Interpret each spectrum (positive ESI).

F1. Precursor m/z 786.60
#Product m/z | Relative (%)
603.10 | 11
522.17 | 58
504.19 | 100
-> Best ion formula, uncertain: C44H85NO8P+. Retention time: 25.4 min.

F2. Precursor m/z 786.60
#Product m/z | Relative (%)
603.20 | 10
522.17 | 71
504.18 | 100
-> Best ion formula, uncertain: C44H85NO8P+. This scan alone may not settle the call. Retention time: 25.4 min.

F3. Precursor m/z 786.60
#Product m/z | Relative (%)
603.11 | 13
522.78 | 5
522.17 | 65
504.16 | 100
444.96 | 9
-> Best ion formula, uncertain: C44H85NO8P+. Retention time: 25.4 min.

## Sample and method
Sample origin: Homo sapiens
Preparation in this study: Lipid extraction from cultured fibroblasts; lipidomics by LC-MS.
Material: fibroblast cells
Treatment: mock infection
Data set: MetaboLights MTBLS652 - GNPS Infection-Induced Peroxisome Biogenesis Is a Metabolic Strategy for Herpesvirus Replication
Tags: GNPS Metabolomics MetaboLights
Repository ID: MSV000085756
